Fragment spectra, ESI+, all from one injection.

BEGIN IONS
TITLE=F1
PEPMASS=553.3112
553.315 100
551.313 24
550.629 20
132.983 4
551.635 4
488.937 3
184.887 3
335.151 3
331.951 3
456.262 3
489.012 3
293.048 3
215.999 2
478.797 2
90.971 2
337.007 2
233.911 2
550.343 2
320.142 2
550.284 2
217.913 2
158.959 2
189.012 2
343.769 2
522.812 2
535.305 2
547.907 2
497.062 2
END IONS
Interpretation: Ion formula probably C28H50KO8+. Another ion of the same compound would help confirm this. tR 847 s.

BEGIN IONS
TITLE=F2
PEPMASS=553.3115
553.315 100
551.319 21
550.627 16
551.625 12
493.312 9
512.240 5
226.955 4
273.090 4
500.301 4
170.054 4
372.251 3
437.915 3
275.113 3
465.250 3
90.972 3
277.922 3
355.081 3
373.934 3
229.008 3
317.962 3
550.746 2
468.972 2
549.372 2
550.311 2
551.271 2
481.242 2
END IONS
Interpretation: Ion formula C28H50KO8+; adduct and structure open. Another ion of the same compound would help confirm this. tR 847 s.

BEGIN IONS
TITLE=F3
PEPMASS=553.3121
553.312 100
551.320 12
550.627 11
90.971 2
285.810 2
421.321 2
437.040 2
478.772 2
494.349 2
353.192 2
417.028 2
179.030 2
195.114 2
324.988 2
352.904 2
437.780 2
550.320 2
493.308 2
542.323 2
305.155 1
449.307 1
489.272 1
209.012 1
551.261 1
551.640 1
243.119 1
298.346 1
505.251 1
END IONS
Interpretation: Ion formula C28H50KO8+; adduct and structure open. Another ion of the same compound would help confirm this. tR 849 s.

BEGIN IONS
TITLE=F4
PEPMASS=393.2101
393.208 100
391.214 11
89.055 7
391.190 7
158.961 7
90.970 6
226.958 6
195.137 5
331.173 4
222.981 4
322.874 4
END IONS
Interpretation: Ion formula probably C16H34NaO9+. Another ion of the same compound would help confirm this. tR 849 s.

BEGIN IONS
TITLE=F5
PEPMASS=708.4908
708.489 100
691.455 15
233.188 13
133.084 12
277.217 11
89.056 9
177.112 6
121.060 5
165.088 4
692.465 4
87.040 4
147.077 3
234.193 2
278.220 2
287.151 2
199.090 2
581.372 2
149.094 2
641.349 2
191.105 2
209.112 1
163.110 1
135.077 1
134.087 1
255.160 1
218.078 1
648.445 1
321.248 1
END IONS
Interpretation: Likely formula C36H66O12 ([M+NH4]+, ion C36H70NO12+). Class: Benzene and substituted derivatives. A better scan would help confirm this. Estimated probability 0.90. tR 850 s.
Peaks:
  163.110 = C11H15O+
  191.105 = C12H15O2+
  255.160 = C14H23O4+
  277.217 = C18H29O2+
  691.455 = C36H67O12+ loss of NH3
Ranked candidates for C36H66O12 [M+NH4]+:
  Octoxynol-11, CC(C)(C)CC(C)(C)c1ccc(OCCOCCOCCOCCOCCOCCOCCOCCOCCOCCOCCO)cc1 (39%)
  CCCCCCCCc1ccc(OCCOCCOCCOCCOCCOCCOCCOCCOCCOCCOCCO)cc1 (12%)
  something else (49%)

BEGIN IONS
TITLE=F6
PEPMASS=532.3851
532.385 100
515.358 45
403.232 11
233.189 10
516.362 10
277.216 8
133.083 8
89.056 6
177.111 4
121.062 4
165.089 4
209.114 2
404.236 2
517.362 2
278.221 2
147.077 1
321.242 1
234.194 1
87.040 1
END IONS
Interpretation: [M+NH4]+ of C28H50O8, probably CC(C)(C)CC(C)(C)c1ccc(OCCOCCOCCOCCOCCOCCOCCO)cc1. Class: Benzene and substituted derivatives. Estimated probability 0.76. tR 850 s.
Peaks:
  277.216 = C18H29O2+ from *CCOCCOc1ccc(C(C)(C)CC(C)(C)C)cc1
  403.232 = C20H35O8+ from *c1ccc(OCCOCCOCCOCCOCCOCCOCCO)cc1
  515.358 = C28H51O8+ loss of NH3
  532.385 = C28H54NO8+ precursor
Ranked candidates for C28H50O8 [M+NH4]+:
  CC(C)(C)CC(C)(C)c1ccc(OCCOCCOCCOCCOCCOCCOCCO)cc1 (76%)
  CCCCCC(C)(C)c1ccc(OCCOCCOCCOCCOCCOCCOCCO)cc1 (4%)
  something else (20%)

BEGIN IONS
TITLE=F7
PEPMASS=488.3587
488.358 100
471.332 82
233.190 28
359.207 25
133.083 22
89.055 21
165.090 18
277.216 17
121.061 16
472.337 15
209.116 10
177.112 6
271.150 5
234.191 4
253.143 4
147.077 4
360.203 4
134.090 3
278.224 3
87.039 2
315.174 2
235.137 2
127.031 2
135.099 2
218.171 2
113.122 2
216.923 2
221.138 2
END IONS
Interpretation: [M+NH4]+ of C26H46O7, probably CC(C)(C)CC(C)(C)c1ccc(OCCOCCOCCOCCOCCOCCO)cc1. Class: Benzene and substituted derivatives. Estimated probability 0.76. tR 851 s.
Peaks:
  165.090 = C10H13O2+
  209.116 = C12H17O3+
  253.143 = C14H21O4+
  271.150 = C14H23O5+
  359.207 = C18H31O7+ from *c1ccc(OCCOCCOCCOCCOCCOCCO)cc1
  360.203 = C17H30NO7+ loss of C9H20
  471.332 = C26H47O7+ loss of NH3
  488.358 = C26H50NO7+ precursor
Ranked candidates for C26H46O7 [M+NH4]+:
  CC(C)(C)CC(C)(C)c1ccc(OCCOCCOCCOCCOCCOCCO)cc1 (76%)
  something else (24%)

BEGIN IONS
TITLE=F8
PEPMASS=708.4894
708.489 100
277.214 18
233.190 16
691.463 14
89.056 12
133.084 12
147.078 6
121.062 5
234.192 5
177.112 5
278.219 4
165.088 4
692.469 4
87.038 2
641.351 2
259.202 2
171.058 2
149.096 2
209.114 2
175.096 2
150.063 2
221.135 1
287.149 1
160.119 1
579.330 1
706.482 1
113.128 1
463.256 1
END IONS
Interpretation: [M+NH4]+ of C36H66O12; best candidate, uncertain: Octoxynol-11, CC(C)(C)CC(C)(C)c1ccc(OCCOCCOCCOCCOCCOCCOCCOCCOCCOCCOCCO)cc1. Estimated probability 0.51. tR 851 s.
Peaks:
  147.078 = C10H11O+
  149.096 = C10H13O+
  175.096 = C8H15O4+
  277.214 = C18H29O2+
  287.149 = C14H23O6+
  463.256 = C22H39O10+
  579.330 = C28H51O12+ loss of C8H19N
  691.463 = C36H67O12+ loss of NH3
Ranked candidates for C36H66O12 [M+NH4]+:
  Octoxynol-11, CC(C)(C)CC(C)(C)c1ccc(OCCOCCOCCOCCOCCOCCOCCOCCOCCOCCOCCO)cc1 (51%)
  CCCCCCCCc1ccc(OCCOCCOCCOCCOCCOCCOCCOCCOCCOCCOCCO)cc1 (11%)
  something else (38%)

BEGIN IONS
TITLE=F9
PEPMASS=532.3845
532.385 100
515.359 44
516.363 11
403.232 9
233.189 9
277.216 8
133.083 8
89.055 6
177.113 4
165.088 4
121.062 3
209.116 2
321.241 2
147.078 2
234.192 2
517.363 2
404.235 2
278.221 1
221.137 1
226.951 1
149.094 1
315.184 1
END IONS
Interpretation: [M+NH4]+ of C28H50O8, probably CC(C)(C)CC(C)(C)c1ccc(OCCOCCOCCOCCOCCOCCOCCO)cc1. Class: Benzene and substituted derivatives. Estimated probability 0.76. tR 851 s.
Peaks:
  209.116 = C12H17O3+
  277.216 = C18H29O2+ from *CCOCCOc1ccc(C(C)(C)CC(C)(C)C)cc1
  403.232 = C20H35O8+ from *c1ccc(OCCOCCOCCOCCOCCOCCOCCO)cc1
  515.359 = C28H51O8+ loss of NH3
  532.385 = C28H54NO8+ precursor
Ranked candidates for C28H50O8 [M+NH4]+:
  CC(C)(C)CC(C)(C)c1ccc(OCCOCCOCCOCCOCCOCCOCCO)cc1 (76%)
  CCCCCC(C)(C)c1ccc(OCCOCCOCCOCCOCCOCCOCCO)cc1 (4%)
  something else (20%)

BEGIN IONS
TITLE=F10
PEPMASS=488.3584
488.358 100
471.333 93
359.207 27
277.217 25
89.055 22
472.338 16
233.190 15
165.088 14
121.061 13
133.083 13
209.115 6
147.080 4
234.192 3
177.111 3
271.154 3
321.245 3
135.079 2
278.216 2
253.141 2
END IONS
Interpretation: [M+NH4]+ of C26H46O7, probably CC(C)(C)CC(C)(C)c1ccc(OCCOCCOCCOCCOCCOCCO)cc1. Class: Benzene and substituted derivatives. Estimated probability 0.76. tR 852 s.
Peaks:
  209.115 = C12H17O3+
  359.207 = C18H31O7+ from *c1ccc(OCCOCCOCCOCCOCCOCCO)cc1
  471.333 = C26H47O7+ loss of NH3
  488.358 = C26H50NO7+ precursor
Ranked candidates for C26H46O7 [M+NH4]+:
  CC(C)(C)CC(C)(C)c1ccc(OCCOCCOCCOCCOCCOCCO)cc1 (76%)
  something else (24%)

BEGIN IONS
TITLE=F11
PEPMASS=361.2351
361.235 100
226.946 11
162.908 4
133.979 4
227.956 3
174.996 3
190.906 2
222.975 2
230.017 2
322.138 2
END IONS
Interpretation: Ion formula probably C20H34NaO4+. A better scan would help confirm this. tR 852 s.

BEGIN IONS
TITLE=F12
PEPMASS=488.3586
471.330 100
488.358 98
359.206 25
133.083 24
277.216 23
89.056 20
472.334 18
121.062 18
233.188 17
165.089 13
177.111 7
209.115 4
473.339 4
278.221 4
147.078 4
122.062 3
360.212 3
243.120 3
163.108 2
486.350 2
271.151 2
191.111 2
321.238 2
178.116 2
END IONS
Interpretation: [M+NH4]+ of C26H46O7, probably CC(C)(C)CC(C)(C)c1ccc(OCCOCCOCCOCCOCCOCCO)cc1. Class: Benzene and substituted derivatives. Estimated probability 0.76. tR 853 s.
Peaks:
  359.206 = C18H31O7+ from *c1ccc(OCCOCCOCCOCCOCCOCCO)cc1
  471.330 = C26H47O7+ loss of NH3
  488.358 = C26H50NO7+ precursor
Ranked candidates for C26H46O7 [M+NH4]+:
  CC(C)(C)CC(C)(C)c1ccc(OCCOCCOCCOCCOCCOCCO)cc1 (76%)
  something else (24%)

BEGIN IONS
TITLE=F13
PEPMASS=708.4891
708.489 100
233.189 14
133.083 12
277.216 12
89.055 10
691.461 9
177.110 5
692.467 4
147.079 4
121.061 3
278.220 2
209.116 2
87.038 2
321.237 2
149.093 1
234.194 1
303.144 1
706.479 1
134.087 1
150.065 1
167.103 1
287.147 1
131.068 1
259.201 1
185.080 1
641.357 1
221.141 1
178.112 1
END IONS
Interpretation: Likely formula C36H66O12 ([M+NH4]+, ion C36H70NO12+). Class: Benzene and substituted derivatives. A better scan would help confirm this. Estimated probability 0.90. tR 853 s.
Peaks:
  131.068 = C6H11O3+
  147.079 = C10H11O+
  185.080 = C9H13O4+
  209.116 = C12H17O3+
  277.216 = C18H29O2+
  287.147 = C14H23O6+
  303.144 = C14H23O7+
  691.461 = C36H67O12+ loss of NH3
  708.489 = C36H70NO12+ precursor
Ranked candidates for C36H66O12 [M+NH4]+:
  Octoxynol-11, CC(C)(C)CC(C)(C)c1ccc(OCCOCCOCCOCCOCCOCCOCCOCCOCCOCCOCCO)cc1 (39%)
  CCCCCCCCc1ccc(OCCOCCOCCOCCOCCOCCOCCOCCOCCOCCOCCO)cc1 (12%)
  something else (49%)

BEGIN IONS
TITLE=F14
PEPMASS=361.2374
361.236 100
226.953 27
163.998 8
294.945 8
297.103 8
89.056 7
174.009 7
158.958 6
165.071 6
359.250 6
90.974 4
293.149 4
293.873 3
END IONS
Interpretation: Ion formula probably C20H34NaO4+. A better scan would help confirm this. tR 853 s.

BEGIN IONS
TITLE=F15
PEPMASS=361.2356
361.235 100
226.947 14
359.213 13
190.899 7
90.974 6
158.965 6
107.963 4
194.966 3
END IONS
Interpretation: Reads as metal adduct ion. Estimated probability 0.51. tR 854 s.

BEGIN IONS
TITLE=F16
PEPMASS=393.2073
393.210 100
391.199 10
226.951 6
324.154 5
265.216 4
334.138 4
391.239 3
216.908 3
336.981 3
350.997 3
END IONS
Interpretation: Ion formula C16H34NaO9+; adduct and structure open. Another ion of the same compound would help confirm this. tR 854 s.

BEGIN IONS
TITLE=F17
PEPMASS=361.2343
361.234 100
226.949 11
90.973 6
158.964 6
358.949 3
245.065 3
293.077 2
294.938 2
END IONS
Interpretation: Ion formula probably C20H34NaO4+. A better scan would help confirm this. tR 855 s.

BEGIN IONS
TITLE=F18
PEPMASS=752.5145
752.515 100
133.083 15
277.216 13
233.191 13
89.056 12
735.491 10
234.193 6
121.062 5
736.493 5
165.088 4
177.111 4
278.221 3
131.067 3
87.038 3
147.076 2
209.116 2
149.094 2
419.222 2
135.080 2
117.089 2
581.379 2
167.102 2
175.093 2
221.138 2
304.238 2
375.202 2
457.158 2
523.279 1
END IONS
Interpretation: Ion formula probably C38H74NO13+. A better scan would help confirm this. tR 856 s.

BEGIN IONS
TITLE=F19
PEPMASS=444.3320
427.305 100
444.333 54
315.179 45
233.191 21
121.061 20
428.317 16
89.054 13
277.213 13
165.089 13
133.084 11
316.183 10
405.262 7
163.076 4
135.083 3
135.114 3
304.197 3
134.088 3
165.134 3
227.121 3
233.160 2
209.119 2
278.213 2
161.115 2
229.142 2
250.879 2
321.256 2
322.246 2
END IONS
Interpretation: [M+NH4]+ of C24H42O6, probably CC(C)(C)CC(C)(C)c1ccc(OCCOCCOCCOCCOCCO)cc1. Class: Benzene and substituted derivatives. Estimated probability 0.73. tR 857 s.
Peaks:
  165.089 = C10H13O2+
  315.179 = C16H27O6+ from *c1ccc(OCCOCCOCCOCCOCCO)cc1
  427.305 = C24H43O6+ loss of NH3
  444.333 = C24H46NO6+ precursor
Ranked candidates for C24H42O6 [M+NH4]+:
  CC(C)(C)CC(C)(C)c1ccc(OCCOCCOCCOCCOCCO)cc1 (73%)
  CCCCCC(C)(C)c1ccc(OCCOCCOCCOCCOCCO)cc1 (5%)
  something else (22%)

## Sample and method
Sample origin: Citrus sinensis
Instrument: maXis 4G
Extract: ethanol (100%)
Material: leaf
Study: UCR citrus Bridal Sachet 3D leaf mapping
